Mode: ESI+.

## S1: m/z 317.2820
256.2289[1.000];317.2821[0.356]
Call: Tentative composition C17H37N2O3+. A better scan would help confirm this. tR 238 s.
Peak formulas, by exact mass: 317.2821 precursor | 256.2289 C15H30NO2+ loss of C2H7NO

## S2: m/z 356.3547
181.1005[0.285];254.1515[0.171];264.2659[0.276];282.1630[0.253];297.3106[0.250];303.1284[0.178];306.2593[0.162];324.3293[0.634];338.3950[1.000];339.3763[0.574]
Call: Tentative composition C22H46NO2+. Some main peaks are unassigned, so the spectrum may be mixed. tR 249 s.

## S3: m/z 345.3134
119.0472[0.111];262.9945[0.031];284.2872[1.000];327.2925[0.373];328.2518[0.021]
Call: Tentative composition C19H41N2O3+. A better scan would help confirm this. Some main peaks are unassigned, so the spectrum may be mixed. tR 252 s.

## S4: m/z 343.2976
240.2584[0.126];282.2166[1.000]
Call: Tentative composition C19H39N2O3+. tR 260 s.

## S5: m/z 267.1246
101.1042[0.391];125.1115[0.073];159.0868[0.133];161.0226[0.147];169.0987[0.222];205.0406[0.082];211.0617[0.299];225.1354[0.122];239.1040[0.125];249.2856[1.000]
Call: Composition C14H19O5+; not identified further. A better scan would help confirm this. Some main peaks are unassigned, so the spectrum may be mixed. tR 263 s.

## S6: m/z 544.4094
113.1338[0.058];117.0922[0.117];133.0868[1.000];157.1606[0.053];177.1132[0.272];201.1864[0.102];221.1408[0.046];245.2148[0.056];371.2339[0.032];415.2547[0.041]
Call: [M+NH4]+ of C26H54O10; best candidate, uncertain: CCCCCCCCOCCOCCOCCOCCOCCOCCOCCOCCOCCO. tR 270 s.
Candidates for C26H54O10 [M+NH4]+, with the chance of each: CCCCCCCCOCCOCCOCCOCCOCCOCCOCCOCCOCCO 0.54 | CCCCC(CC)COCCOCCOCCOCCOCCOCCOCCOCCOCCO 0.06 | not listed 0.40
Peak formulas, by exact mass: 201.1864 C12H25O2+ | 177.1132 C8H17O4+ | 133.0868 C6H13O3+ | 117.0922 C6H13O2+ | 113.1338 C8H17+

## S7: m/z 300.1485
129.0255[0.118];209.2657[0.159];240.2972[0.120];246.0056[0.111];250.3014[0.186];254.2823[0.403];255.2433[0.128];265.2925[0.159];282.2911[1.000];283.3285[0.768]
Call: Tentative composition C14H23ClN3O2+. A better scan would help confirm this. Some main peaks are unassigned, so the spectrum may be mixed. tR 271 s.

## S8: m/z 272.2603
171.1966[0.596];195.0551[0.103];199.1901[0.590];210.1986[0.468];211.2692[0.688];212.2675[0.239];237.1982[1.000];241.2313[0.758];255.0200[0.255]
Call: Tentative composition C16H34NO2+. Some main peaks are unassigned, so the spectrum may be mixed. tR 278 s.

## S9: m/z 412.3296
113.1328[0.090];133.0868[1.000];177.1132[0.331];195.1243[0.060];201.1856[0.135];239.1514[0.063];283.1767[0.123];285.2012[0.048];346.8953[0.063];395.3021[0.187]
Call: [M+NH4]+ of C20H42O7; best candidate, uncertain: CCCCCCCCOCCOCCOCCOCCOCCOCCO. Class: Organooxygen compounds. tR 281 s.
Candidates for C20H42O7 [M+NH4]+, with the chance of each: CCCCCCCCOCCOCCOCCOCCOCCOCCO 0.53 | not listed 0.47
Peak formulas, by exact mass: 395.3021 C20H43O7+ loss of NH3 | 283.1767 C12H27O7+ | 201.1856 C12H25O2+ | 195.1243 C8H19O5+ | 177.1132 C8H17O4+ | 133.0868 C6H13O3+ | 113.1328 C8H17+

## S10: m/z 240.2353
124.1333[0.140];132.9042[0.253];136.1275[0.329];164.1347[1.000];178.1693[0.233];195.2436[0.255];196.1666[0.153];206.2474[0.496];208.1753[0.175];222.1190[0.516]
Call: Mass differences fit H2S to 206.2474. No formula scored well. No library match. tR 287 s.

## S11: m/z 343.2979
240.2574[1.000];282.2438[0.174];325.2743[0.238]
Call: Tentative composition C19H39N2O3+. tR 287 s.
Candidates for C19H38N2O3 [M+H]+, with the chance of each: Lauramidopropyl betaine, CCCCCCCCCCCC(=O)NCCC[N+](C)(C)CC(=O)[O-] 0.30 | not listed 0.70
Peak formulas, by exact mass: 282.2438 C17H32NO2+ loss of C2H7NO

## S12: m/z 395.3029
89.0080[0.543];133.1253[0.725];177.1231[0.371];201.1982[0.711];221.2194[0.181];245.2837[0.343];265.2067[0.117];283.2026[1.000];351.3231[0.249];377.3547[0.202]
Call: Tentative composition C20H43O7+. A better scan would help confirm this. Some main peaks are unassigned, so the spectrum may be mixed. tR 289 s.

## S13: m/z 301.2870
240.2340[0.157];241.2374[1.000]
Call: Tentative composition C17H37N2O2+. A better scan would help confirm this. Some main peaks are unassigned, so the spectrum may be mixed. tR 289 s.

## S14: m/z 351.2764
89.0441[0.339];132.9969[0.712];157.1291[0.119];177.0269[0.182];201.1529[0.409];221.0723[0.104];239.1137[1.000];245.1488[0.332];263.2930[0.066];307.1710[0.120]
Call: Composition C18H39O6+; not identified further. A better scan would help confirm this. Some main peaks are unassigned, so the spectrum may be mixed. tR 292 s.

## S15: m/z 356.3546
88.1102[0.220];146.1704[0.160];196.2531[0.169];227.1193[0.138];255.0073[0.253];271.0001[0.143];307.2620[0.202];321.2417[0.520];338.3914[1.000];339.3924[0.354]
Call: Tentative composition C22H46NO2+. Some main peaks are unassigned, so the spectrum may be mixed. tR 293 s.

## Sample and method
Sample origin: Homo sapiens
MS platform: LTQ Orbitrap Velos
Sample: time: 48 h; strain: HEK293T; treatment: viral protein NSP9 plasmid; material: cells
Title: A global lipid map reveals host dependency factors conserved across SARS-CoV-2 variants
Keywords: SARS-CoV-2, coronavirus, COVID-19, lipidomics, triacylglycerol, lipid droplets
